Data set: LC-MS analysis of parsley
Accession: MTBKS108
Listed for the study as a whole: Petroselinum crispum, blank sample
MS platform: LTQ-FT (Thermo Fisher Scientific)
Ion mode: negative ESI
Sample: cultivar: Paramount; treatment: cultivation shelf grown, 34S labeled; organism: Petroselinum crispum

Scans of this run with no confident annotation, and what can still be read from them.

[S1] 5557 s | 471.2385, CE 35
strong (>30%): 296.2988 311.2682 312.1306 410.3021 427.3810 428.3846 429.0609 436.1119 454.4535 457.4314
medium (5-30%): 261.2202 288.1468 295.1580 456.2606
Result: Ion formula probably C27H35O7-. A better scan would help confirm this. Some main peaks are unassigned, so the spectrum may be mixed.

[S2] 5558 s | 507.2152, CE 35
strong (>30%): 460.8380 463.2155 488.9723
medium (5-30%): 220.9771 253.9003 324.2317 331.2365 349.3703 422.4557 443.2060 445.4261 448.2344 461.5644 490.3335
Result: Ion formula probably C27H36ClO7-. Another ion of the same compound would help confirm this. Some main peaks are unassigned, so the spectrum may be mixed.

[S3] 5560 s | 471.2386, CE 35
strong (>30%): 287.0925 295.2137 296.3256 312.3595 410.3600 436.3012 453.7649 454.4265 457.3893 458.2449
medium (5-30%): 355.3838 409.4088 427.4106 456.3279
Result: Ion formula probably C27H35O7-. Some main peaks are unassigned, so the spectrum may be mixed.

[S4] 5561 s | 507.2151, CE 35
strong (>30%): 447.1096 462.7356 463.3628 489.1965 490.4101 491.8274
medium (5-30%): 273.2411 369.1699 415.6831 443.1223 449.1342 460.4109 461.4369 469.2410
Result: Ion formula probably C27H36ClO7-. Another ion of the same compound would help confirm this. Some main peaks are unassigned, so the spectrum may be mixed.

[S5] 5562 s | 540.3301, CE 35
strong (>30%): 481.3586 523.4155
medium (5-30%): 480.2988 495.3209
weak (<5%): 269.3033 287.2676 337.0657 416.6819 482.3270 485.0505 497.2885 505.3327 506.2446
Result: Ion formula probably C25H51NO9P-. A better scan would help confirm this.

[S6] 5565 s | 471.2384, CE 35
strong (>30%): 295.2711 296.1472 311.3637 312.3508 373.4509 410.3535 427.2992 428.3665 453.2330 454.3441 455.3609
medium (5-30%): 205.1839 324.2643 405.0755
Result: Ion formula probably C27H35O7-. A better scan would help confirm this. Some main peaks are unassigned, so the spectrum may be mixed.

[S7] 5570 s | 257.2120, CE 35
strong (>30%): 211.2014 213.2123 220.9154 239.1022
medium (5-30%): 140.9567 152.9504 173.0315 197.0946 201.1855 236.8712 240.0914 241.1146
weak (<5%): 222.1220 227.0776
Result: Ion formula probably C15H29O3-. Some main peaks are unassigned, so the spectrum may be mixed.

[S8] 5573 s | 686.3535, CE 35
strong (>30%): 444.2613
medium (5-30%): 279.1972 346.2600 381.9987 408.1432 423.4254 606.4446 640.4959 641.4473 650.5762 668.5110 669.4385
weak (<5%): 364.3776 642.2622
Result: Formula candidates: C37H52NO11- (score 0.23, explains 38%). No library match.

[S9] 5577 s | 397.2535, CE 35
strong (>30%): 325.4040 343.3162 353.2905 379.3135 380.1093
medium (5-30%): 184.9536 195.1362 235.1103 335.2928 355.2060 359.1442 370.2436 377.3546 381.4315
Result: Mass differences fit HCN to 370.2436, C3H6 to 355.2060. Formula: undetermined. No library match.

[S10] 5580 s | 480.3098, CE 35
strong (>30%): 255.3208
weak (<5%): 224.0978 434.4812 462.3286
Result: Composition C23H47NO7P-; not identified further. A better scan would help confirm this. Some main peaks are unassigned, so the spectrum may be mixed. The spectrum may be mixed.

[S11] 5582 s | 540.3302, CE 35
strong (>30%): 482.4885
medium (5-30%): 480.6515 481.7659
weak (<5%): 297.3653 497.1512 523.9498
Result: Ion formula probably C25H51NO9P-. A better scan would help confirm this. Some main peaks are unassigned, so the spectrum may be mixed.

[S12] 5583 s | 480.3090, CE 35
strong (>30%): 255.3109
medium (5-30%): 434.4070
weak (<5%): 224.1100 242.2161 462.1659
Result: Composition C23H47NO7P-; not identified further. A better scan would help confirm this. Some main peaks are unassigned, so the spectrum may be mixed. The spectrum may be mixed.

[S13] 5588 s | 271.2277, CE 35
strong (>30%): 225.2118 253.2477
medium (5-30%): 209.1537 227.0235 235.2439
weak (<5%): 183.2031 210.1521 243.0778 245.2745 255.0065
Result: Ion formula probably C16H31O3-. Some main peaks are unassigned, so the spectrum may be mixed.

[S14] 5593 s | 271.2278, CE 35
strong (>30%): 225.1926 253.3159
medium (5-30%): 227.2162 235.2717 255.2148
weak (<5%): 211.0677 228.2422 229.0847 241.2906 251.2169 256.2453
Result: Ion formula probably C16H31O3-. Some main peaks are unassigned, so the spectrum may be mixed.

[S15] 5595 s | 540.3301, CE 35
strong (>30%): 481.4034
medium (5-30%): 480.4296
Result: Ion formula probably C25H51NO9P-. A better scan would help confirm this. Some main peaks are unassigned, so the spectrum may be mixed.

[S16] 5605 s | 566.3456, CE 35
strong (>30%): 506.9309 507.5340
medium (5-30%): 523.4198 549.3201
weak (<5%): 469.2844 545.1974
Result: Ion formula probably C27H53NO9P-. A better scan would help confirm this. Some main peaks are unassigned, so the spectrum may be mixed.

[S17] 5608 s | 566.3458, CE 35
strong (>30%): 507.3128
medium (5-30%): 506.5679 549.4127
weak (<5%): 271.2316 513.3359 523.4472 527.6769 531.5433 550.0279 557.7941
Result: Ion formula probably C27H53NO9P-. A better scan would help confirm this.

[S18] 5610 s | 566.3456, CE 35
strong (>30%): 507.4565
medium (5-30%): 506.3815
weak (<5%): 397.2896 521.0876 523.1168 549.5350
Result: Ion formula probably C27H53NO9P-. A better scan would help confirm this. Some main peaks are unassigned, so the spectrum may be mixed.

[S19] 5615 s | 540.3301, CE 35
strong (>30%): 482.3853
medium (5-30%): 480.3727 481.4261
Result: Ion formula probably C25H51NO9P-. A better scan would help confirm this. Some main peaks are unassigned, so the spectrum may be mixed.

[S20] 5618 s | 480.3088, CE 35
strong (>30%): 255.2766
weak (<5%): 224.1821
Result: Ion formula probably C23H47NO7P-. Another ion of the same compound would help confirm this. Some main peaks are unassigned, so the spectrum may be mixed.

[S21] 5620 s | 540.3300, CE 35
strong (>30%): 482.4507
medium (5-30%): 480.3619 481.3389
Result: Ion formula probably C25H51NO9P-. Some main peaks are unassigned, so the spectrum may be mixed.

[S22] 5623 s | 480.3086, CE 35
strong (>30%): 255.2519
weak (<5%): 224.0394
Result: Ion formula probably C23H47NO7P-. Some main peaks are unassigned, so the spectrum may be mixed.

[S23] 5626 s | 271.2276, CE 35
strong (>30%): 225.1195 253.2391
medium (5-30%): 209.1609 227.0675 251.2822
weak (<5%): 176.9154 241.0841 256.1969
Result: Ion formula probably C16H31O3-. Some main peaks are unassigned, so the spectrum may be mixed.

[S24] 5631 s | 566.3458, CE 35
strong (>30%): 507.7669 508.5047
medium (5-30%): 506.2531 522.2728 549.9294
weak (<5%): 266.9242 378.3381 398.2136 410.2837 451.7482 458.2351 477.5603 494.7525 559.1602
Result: Ion formula probably C27H53NO9P-. Some main peaks are unassigned, so the spectrum may be mixed.

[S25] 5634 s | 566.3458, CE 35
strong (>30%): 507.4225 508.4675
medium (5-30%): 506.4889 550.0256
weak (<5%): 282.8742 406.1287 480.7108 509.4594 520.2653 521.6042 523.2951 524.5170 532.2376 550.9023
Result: Ion formula probably C27H53NO9P-. A better scan would help confirm this. Some main peaks are unassigned, so the spectrum may be mixed.

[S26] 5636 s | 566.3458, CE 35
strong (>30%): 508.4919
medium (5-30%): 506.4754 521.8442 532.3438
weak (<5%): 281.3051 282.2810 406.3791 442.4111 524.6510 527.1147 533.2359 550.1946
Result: Ion formula probably C27H53NO9P-. A better scan would help confirm this. Some main peaks are unassigned, so the spectrum may be mixed.

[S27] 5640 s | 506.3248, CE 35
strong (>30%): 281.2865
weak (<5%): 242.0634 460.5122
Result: Ion formula probably C25H49NO7P-. Another ion of the same compound would help confirm this.

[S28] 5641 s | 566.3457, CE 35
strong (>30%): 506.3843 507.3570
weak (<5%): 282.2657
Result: Ion formula probably C27H53NO9P-. A better scan would help confirm this.

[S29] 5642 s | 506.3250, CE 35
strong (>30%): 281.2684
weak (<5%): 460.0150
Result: Ion formula probably C25H49NO7P-. Another ion of the same compound would help confirm this.
